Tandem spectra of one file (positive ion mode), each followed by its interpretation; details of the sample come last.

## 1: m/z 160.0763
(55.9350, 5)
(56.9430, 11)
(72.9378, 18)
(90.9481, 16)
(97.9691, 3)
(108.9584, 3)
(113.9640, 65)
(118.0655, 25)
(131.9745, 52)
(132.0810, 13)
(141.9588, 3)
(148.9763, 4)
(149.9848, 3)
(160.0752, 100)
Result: Ion formula C10H10NO+; adduct and structure open. This scan alone may not settle the call. Some main peaks are unassigned, so the spectrum may be mixed. tR 0.6 min.

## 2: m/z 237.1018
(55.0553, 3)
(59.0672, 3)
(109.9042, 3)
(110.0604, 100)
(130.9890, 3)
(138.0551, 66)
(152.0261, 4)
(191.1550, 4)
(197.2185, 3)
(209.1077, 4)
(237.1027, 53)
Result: Candidate ion formulas, none certain: C7H17N4O3S+, score 0.49. Small ions: 110.0604 C6H8NO+. tR 2.8 min.

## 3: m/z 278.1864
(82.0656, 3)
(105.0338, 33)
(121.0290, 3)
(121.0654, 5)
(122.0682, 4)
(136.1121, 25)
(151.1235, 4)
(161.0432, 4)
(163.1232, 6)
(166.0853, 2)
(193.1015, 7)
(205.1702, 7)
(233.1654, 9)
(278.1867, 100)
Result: Candidate ion formulas, none certain: C15H24N3O2+, score 0.82. If right, neutral C15H23N3O2, [M+H]+. Under C15H24N3O2+: fragment formulas: 233.1654 C14H21N2O+, 205.1702 C13H21N2+, 163.1232 C10H15N2+, 136.1121 C9H14N+, 121.0654 C8H9O+, 105.0338 C7H5O+. Precursor loses CH3NO to 233.1654. tR 3.0 min.

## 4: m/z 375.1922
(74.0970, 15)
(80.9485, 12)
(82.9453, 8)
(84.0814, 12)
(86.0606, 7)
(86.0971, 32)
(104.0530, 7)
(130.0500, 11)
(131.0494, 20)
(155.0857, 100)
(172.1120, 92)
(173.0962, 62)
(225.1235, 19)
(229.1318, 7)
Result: Best ion formula, uncertain: C20H27N2O5+. This scan alone may not settle the call. Estimated probability 0.66. tR 4.1 min.
Structure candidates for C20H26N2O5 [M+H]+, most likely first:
- CC(C)CC(=O)C(=O)NC(Cc1ccccc1)C(=O)N1CCCC1C(=O)O (in silico) (0.07)
- CCC(C)C(=O)C(=O)NC(Cc1ccccc1)C(=O)N1CCCC1C(=O)O (in silico) (0.05)
- none of these (0.88)

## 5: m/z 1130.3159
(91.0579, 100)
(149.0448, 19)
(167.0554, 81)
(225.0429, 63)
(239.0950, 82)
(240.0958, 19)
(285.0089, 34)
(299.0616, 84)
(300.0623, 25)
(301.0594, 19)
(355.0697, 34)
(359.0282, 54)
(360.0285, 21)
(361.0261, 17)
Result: Reads as siloxane background ion. Estimated probability 0.95. tR 7.5 min.

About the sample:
Source: Bacillus subtilis
Treatment: untreated control
Dataset: ChemProp2-Xenobiotic Metabolism
Tags: xenobiotic, sulfamethoxazole, sulfadimethoxine, asulam
